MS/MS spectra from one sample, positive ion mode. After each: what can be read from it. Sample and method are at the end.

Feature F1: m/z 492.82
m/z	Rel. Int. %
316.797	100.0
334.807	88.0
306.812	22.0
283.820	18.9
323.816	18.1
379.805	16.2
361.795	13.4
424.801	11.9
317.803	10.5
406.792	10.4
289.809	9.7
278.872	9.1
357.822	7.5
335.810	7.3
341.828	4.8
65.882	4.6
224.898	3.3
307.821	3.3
Likely inorganic or metal-containing ion. (p = 0.80). It comes off at 638 s.

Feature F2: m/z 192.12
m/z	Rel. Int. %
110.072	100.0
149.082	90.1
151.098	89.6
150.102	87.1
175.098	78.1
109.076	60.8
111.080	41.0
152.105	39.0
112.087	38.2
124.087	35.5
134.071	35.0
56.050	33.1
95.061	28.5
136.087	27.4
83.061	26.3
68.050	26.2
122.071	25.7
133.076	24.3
No confident formula. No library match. It comes off at 635 s.

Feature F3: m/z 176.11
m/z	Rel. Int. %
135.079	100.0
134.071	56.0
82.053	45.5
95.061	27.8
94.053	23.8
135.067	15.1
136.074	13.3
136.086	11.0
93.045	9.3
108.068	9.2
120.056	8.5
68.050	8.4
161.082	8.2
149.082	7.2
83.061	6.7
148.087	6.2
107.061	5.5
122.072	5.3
No confident formula. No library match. It comes off at 634 s.

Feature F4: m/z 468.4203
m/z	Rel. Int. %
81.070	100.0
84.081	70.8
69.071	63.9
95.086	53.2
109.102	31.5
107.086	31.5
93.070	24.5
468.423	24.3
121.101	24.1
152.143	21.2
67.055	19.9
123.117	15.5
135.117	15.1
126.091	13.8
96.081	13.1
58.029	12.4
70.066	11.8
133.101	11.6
Fragments with one fitting formula: 152.143 C10H18N+, 126.091 C7H12NO+, 123.117 C9H15+, 109.102 C8H13+, 107.086 C8H11+, 96.081 C6H10N+, 95.086 C7H11+, 93.070 C7H9+, 84.081 C5H10N+, 81.070 C6H9+, 67.055 C5H7+. Possible markers: 84.081 (lysine or pipecolate immonium). No confident formula. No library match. It comes off at 632 s.

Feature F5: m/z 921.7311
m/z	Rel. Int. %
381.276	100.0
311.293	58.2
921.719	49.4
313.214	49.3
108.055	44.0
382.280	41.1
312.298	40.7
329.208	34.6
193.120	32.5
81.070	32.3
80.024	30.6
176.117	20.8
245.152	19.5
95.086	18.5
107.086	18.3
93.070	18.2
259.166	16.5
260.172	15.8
Fragments with one fitting formula: 107.086 C8H11+, 95.086 C7H11+, 93.070 C7H9+, 81.070 C6H9+. No confident formula. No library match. It comes off at 634 s.

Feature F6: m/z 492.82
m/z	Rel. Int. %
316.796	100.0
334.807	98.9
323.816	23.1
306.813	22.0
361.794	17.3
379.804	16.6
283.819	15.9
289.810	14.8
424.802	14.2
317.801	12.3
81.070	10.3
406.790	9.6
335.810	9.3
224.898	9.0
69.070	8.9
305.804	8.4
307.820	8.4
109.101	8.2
Likely inorganic or metal-containing ion. (p = 0.80). It comes off at 635 s.

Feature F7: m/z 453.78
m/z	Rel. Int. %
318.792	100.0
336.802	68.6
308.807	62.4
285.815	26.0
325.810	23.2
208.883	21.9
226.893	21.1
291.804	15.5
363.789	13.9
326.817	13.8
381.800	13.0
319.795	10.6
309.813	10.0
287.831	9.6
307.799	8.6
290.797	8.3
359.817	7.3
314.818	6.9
Likely inorganic or metal-containing ion. (p = 0.80). It comes off at 633 s.

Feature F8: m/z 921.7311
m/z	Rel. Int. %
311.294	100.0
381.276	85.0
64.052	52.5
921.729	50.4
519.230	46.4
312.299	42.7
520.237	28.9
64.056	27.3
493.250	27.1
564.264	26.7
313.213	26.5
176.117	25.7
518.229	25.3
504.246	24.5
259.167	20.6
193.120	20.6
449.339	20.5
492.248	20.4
No confident formula. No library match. It comes off at 633 s.

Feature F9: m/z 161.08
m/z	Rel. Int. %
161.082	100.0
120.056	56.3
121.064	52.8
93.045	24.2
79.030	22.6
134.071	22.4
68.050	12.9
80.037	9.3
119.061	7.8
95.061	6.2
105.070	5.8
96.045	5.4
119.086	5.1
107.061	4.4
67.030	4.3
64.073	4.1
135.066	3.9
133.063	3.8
Fragments with one fitting formula: 107.061 C6H7N2+, 96.045 C5H6NO+, 95.061 C5H7N2+, 93.045 C5H5N2+, 79.030 C4H3N2+. No confident formula. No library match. It comes off at 635 s.

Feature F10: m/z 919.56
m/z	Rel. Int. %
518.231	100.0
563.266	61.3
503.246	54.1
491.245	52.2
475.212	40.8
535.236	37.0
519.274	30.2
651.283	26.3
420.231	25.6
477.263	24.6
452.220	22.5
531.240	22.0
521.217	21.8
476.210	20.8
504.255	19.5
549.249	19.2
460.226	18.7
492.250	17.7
No confident formula. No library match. It comes off at 632 s.

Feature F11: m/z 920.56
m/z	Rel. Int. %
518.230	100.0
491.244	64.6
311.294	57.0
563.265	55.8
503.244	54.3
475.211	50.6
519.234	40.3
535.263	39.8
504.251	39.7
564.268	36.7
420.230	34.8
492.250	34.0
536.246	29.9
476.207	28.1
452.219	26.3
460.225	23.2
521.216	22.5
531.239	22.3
Ion C55H75N4O8+, likely [M+H]+ of C55H74N4O8; structure open. What was isolated is the M+1 isotope of that ion. (p = 0.74). It comes off at 633 s.

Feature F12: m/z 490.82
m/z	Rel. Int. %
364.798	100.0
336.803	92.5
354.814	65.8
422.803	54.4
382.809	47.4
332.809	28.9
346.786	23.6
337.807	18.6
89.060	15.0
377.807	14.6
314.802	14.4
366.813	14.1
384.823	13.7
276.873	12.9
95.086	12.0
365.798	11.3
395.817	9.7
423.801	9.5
Likely inorganic or metal-containing ion. (p = 0.80). It comes off at 633 s.

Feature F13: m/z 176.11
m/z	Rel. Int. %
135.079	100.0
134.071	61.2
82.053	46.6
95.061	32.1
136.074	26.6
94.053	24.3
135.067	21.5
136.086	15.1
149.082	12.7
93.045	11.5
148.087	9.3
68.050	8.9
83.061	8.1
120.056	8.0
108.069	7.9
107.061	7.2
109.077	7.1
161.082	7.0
No confident formula. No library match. It comes off at 637 s.

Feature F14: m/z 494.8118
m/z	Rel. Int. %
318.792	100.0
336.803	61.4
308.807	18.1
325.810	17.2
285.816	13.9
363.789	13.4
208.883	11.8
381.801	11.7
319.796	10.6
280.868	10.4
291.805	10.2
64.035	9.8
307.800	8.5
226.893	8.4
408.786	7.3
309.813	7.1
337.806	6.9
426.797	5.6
Likely inorganic or metal-containing ion. (p = 0.80). It comes off at 638 s.

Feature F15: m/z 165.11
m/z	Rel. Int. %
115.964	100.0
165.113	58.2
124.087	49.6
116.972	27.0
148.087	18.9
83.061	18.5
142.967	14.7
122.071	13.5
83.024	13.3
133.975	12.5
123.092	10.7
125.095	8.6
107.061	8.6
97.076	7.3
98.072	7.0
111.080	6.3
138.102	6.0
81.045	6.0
Fragments with one fitting formula: 98.072 C4H8N3+, 97.076 C5H9N2+, 83.061 C4H7N2+. No confident formula. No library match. It comes off at 634 s.

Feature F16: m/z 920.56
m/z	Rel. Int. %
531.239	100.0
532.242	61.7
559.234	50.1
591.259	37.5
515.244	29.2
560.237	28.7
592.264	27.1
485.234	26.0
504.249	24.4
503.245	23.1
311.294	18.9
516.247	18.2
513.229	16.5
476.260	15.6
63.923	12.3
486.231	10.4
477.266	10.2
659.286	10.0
Ion C55H75N4O8+, likely [M+H]+ of C55H74N4O8; structure open. What was isolated is the M+1 isotope of that ion. (p = 0.76). It comes off at 638 s.

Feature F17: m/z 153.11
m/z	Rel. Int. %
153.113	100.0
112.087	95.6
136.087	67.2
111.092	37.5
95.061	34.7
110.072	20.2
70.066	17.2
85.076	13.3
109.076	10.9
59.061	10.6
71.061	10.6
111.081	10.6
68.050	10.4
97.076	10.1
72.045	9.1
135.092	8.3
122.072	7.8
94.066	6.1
Fragments with one fitting formula: 85.076 C4H9N2+, 70.066 C4H8N+. Possible markers: 70.066 (proline immonium). No confident formula. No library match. It comes off at 635 s.

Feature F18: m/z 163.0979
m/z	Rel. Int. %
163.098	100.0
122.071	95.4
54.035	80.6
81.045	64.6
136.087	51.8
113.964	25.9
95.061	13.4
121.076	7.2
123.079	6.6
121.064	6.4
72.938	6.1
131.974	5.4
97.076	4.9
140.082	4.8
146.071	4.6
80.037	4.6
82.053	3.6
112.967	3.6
Fragments with one fitting formula: 136.087 C7H10N3+, 122.071 C6H8N3+, 121.076 C7H9N2+, 95.061 C5H7N2+, 81.045 C4H5N2+. No confident formula. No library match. It comes off at 637 s.

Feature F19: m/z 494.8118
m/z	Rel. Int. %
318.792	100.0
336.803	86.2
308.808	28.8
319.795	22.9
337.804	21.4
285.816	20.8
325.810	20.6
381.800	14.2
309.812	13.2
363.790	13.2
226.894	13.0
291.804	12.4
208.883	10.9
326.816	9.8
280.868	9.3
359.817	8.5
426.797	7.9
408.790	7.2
Likely inorganic or metal-containing ion. (p = 0.80). It comes off at 635 s.

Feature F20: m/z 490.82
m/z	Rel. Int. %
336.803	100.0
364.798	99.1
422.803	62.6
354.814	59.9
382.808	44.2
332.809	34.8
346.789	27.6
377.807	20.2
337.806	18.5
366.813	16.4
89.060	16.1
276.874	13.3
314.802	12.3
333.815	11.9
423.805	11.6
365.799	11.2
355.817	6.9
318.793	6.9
Likely inorganic or metal-containing ion. (p = 0.80). It comes off at 637 s.

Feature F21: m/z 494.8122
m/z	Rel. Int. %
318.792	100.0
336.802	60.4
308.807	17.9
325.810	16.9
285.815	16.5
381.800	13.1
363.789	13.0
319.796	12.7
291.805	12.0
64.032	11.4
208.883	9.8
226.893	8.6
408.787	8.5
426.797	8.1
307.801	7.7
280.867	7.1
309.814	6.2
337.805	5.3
Likely inorganic or metal-containing ion. (p = 0.80). It comes off at 634 s.

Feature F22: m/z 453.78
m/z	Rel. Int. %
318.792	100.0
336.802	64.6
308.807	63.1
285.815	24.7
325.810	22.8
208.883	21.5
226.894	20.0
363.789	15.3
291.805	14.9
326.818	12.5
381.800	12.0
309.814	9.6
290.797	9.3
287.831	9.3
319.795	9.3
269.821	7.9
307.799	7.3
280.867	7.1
Likely inorganic or metal-containing ion. (p = 0.80). It comes off at 637 s.

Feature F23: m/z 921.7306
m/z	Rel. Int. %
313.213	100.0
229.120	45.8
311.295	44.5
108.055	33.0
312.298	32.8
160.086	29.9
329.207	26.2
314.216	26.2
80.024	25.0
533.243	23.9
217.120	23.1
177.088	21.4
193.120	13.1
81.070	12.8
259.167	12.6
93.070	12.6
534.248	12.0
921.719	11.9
Fragments with one fitting formula: 93.070 C7H9+, 81.070 C6H9+. No confident formula. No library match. It comes off at 637 s.

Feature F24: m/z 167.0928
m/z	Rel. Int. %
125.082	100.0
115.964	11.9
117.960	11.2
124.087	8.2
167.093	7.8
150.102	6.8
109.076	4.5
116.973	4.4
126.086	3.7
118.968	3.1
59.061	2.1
Fragments with one fitting formula: 125.082 C5H9N4+, 124.087 C6H10N3+. No confident formula. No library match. It comes off at 636 s.

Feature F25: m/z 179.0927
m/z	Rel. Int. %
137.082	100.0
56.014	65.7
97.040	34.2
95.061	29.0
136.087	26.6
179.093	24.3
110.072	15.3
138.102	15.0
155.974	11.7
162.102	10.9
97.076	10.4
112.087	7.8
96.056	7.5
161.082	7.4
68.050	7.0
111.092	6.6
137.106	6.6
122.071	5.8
Fragments with one fitting formula: 161.082 C8H9N4+, 137.082 C6H9N4+, 136.087 C7H10N3+, 122.071 C6H8N3+, 112.087 C5H10N3+, 111.092 C6H11N2+, 110.072 C5H8N3+, 97.076 C5H9N2+, 97.040 C4H5N2O+, 96.056 C4H6N3+, 95.061 C5H7N2+, 68.050 C4H6N+. Possible markers: 110.072 (histidine immonium). No confident formula. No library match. It comes off at 636 s.

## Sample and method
Organism: Euphorbiaceae
Instrument: Q-Exactive Plus
Preparation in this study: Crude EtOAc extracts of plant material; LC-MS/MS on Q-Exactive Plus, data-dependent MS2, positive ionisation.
Extract: ethyl acetate
Setting: New Caledonia
Material: plant crude extract
Method: Q-Exactive Plus, ddMS2, positive mode
Data set: New Caledonian Euphorbiaceae part2
